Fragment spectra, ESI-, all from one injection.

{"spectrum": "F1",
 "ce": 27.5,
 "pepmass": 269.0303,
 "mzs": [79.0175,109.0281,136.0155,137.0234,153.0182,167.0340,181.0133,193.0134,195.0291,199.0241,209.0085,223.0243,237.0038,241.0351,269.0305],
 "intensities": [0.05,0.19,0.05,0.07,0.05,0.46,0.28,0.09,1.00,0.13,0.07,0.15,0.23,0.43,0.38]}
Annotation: Losses from the precursor: CO to 241.0351, CH4O to 237.0038, CH2O2 to 223.0243. Formula: undetermined. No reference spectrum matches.

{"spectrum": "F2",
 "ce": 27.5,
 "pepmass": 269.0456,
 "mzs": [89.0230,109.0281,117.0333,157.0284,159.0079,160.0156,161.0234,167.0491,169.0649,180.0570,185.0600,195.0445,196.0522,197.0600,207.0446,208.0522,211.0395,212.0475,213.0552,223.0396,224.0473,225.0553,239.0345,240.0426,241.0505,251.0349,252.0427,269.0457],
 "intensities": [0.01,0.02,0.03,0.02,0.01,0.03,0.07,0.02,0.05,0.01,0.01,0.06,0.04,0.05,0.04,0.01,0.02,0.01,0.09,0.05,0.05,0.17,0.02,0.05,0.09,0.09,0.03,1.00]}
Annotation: The ion is C15H9O5-.

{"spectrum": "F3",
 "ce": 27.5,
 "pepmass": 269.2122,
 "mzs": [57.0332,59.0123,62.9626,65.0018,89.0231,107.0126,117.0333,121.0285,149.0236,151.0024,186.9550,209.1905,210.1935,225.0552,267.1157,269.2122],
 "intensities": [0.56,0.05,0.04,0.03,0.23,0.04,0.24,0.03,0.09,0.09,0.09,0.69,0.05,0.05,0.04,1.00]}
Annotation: The ion is C16H29O3-.

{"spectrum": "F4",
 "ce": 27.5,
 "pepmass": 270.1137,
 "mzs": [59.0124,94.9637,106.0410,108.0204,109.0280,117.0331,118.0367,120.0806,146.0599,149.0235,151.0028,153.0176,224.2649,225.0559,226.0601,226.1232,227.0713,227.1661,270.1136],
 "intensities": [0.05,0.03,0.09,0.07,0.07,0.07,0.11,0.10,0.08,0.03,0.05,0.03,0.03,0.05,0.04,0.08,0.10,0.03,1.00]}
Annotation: Ion formula probably C16H16NO3-.

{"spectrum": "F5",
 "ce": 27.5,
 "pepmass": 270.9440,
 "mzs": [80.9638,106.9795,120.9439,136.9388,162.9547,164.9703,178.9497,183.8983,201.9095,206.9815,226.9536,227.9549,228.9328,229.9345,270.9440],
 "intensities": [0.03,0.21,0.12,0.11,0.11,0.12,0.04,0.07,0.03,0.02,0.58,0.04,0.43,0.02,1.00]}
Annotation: Reads as inorganic or metal-containing ion.

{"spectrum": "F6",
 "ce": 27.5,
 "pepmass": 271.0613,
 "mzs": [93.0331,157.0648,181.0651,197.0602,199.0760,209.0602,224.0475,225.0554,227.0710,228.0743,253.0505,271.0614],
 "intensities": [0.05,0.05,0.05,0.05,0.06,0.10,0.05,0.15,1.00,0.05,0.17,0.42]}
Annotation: Losses from the precursor: H2O to 253.0505, CO2 to 227.0710, CH2O2 to 225.0554. Formula: undetermined. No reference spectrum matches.

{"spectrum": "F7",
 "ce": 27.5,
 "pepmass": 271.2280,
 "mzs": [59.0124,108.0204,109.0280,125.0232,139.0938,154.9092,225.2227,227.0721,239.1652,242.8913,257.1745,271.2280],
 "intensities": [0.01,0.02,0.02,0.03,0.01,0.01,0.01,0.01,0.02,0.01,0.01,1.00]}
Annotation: Ion formula probably C16H31O3-.

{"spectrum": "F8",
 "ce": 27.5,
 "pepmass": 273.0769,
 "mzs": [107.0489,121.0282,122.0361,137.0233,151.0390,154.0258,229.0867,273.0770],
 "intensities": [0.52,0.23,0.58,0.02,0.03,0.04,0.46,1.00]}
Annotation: The ion is C15H13O5-.

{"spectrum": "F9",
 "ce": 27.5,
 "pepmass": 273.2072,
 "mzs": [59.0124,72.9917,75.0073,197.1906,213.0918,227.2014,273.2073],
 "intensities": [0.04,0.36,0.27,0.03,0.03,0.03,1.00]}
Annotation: The ion is C15H29O4-.

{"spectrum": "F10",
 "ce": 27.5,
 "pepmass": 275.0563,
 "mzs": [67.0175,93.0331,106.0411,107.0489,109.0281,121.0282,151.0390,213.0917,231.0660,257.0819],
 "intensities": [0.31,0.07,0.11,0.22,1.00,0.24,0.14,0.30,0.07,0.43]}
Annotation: C14H11O6-; most likely C14H12O6 as [M-H]-. No structure assigned.

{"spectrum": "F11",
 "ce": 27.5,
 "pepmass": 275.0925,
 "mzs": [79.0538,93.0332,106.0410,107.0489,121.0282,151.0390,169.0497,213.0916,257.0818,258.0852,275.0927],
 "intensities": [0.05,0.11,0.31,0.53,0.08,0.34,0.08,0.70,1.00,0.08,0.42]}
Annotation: C15H15O5-; most likely C15H16O5 as [M-H]-. No structure assigned.

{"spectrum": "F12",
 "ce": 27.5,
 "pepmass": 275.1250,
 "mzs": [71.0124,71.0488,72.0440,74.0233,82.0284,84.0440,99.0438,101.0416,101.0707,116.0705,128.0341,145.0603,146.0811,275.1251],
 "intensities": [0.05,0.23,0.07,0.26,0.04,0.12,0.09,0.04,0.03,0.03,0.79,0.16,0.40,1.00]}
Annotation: The ion is C11H19N2O6-.

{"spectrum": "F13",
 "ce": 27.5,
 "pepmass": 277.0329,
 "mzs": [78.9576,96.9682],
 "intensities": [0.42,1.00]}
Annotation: The ion is C6H14O10P-.

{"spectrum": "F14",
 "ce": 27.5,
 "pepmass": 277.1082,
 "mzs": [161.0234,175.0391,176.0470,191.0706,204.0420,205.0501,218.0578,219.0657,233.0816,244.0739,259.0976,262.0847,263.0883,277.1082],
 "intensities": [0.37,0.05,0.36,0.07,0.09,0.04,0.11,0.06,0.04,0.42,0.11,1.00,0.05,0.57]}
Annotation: C15H17O5-; most likely C15H18O5 as [M-H]-. No structure assigned.
Annotated peaks: 277.1082 precursor | 262.0847 C14H14O5-• | 259.0976 C15H15O4- (H2O lost) | 244.0739 C14H12O4-• | 233.0816 C13H13O4- (C2H4O lost)

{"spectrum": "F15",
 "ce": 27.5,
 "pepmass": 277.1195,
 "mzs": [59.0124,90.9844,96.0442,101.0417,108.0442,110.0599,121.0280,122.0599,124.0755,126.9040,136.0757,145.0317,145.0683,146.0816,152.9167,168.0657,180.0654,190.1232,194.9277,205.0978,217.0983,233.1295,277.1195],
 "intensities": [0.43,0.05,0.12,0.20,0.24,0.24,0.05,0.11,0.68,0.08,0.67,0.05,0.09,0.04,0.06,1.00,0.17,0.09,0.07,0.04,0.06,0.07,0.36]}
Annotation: Ion formula probably C14H17N2O4-.

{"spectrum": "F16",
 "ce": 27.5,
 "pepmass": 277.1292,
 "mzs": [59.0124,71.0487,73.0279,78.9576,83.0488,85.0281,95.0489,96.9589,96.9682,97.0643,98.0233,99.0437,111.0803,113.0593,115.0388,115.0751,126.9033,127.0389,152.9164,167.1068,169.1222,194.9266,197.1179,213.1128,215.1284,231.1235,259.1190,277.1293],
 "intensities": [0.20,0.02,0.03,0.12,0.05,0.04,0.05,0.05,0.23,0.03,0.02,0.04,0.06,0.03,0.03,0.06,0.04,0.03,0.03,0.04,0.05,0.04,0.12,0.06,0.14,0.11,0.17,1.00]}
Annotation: The ion is C12H21O7-.

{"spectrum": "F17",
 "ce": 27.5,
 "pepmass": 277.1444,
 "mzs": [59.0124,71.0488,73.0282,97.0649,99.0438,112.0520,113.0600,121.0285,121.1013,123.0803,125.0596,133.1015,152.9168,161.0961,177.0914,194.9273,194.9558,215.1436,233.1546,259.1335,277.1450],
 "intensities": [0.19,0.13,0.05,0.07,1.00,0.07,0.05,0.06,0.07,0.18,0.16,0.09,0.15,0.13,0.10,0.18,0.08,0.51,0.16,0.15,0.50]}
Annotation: C16H21O4-; most likely C16H22O4 as [M-H]-. No structure assigned.

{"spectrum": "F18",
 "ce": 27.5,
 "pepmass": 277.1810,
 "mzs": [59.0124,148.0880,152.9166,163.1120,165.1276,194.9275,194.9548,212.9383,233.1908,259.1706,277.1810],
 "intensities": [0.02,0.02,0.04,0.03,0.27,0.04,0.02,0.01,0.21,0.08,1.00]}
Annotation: The ion is C17H25O3-.

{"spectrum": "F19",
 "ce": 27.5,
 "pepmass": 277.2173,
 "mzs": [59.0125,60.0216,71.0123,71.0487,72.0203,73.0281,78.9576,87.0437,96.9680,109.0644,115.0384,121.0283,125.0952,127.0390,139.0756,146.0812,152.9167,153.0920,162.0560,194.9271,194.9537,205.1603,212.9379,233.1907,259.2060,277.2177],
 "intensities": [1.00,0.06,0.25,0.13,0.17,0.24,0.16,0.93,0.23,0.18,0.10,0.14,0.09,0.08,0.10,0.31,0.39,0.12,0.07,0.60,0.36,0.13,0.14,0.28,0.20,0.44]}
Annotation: C18H29O2-; most likely C18H30O2 as [M-H]-. No structure assigned.

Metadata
Species named by the depositors: Marchantia polymorpha
MS platform: Q Exactive
Project: Reference metabolome of Marchantia polymorpha, several tissues, redundant spectra removed
